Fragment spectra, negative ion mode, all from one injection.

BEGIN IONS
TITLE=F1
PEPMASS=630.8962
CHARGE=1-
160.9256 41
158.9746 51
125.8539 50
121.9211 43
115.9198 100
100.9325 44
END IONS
Likely inorganic or metal-containing ion. RT = 230 s Energy setting: 30.

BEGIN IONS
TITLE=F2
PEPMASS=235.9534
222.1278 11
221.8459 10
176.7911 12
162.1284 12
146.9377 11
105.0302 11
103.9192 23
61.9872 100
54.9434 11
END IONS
Likely inorganic or metal-containing ion. The spectrum may be mixed. RT = 225 s Energy setting: 30.

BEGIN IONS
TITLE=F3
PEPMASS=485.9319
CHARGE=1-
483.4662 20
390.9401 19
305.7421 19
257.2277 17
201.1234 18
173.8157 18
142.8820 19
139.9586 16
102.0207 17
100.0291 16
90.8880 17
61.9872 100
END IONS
Likely inorganic or metal-containing ion. RT = 228 s Energy setting: 30.

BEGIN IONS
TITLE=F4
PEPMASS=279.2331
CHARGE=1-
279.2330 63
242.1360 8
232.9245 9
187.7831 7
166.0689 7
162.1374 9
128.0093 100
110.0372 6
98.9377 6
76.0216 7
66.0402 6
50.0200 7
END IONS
Ion formula probably C18H31O2-. Much of the strong signal is not assigned to this ion. The spectrum may be mixed. RT = 221 s Energy setting: 30.

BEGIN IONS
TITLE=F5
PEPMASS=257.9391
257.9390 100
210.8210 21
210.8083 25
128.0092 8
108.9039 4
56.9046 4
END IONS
Likely inorganic or metal-containing ion. RT = 223 s Energy setting: 30.

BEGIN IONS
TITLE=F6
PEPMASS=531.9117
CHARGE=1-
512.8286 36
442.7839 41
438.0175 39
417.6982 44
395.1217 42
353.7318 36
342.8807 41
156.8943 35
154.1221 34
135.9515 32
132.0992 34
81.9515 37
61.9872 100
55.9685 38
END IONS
Likely inorganic or metal-containing ion. RT = 227 s Energy setting: 30.

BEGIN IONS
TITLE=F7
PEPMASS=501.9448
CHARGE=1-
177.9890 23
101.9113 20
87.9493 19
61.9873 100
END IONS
Likely inorganic or metal-containing ion. RT = 224 s Energy setting: 30.

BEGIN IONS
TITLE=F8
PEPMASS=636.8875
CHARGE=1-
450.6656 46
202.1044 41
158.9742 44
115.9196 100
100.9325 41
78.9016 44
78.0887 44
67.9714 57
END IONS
Likely inorganic or metal-containing ion. RT = 224 s Energy setting: 30.

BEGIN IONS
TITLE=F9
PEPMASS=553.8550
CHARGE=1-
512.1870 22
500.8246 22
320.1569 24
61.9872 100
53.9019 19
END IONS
Likely inorganic or metal-containing ion. RT = 222 s Energy setting: 30.

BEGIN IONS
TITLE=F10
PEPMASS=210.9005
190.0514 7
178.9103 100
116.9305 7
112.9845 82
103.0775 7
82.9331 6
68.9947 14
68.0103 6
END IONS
Likely inorganic or metal-containing ion. The spectrum may be mixed. RT = 223 s Energy setting: 30.

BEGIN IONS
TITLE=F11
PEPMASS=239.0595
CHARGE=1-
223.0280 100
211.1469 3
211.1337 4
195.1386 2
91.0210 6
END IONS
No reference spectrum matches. Tentative formulas, best first: C11H12ClN2O2- 0.52; C8H15O6S- 0.09. Top candidate: [M-H]- of C11H13ClN2O2. RT = 220 s Energy setting: 30.

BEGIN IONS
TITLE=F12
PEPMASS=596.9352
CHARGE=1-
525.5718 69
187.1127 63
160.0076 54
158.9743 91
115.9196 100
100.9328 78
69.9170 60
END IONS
Likely inorganic or metal-containing ion. RT = 223 s Energy setting: 30.

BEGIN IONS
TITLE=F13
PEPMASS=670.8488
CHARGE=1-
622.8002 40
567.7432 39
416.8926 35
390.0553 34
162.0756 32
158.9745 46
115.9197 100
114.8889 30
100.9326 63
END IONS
Likely inorganic or metal-containing ion. RT = 229 s Energy setting: 30.

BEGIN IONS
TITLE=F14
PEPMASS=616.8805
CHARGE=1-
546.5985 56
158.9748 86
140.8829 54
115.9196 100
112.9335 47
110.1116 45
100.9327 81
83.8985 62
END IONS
Likely inorganic or metal-containing ion. RT = 227 s Energy setting: 30.

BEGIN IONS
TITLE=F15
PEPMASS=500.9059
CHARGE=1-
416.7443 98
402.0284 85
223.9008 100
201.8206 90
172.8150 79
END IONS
Likely inorganic or metal-containing ion. RT = 230 s Energy setting: 30.

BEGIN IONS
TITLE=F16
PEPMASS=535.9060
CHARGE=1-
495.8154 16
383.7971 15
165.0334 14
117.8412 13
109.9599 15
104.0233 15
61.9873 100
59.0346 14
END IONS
Likely inorganic or metal-containing ion. RT = 226 s Energy setting: 30.

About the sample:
Mass spectrometer: Thermo Q Exactive HF-X Orbitrap
Sample metadata: run type: pooled QC; method: reversed phase C30, polarity switching; sample source: Plasma VLDL Fraction; material: Blood (plasma); sec fraction: QC Pool; chromatography: Reversed phase; Thermo Accucore C30 (150 x 2.1 mm, 2.6 µm)
Project: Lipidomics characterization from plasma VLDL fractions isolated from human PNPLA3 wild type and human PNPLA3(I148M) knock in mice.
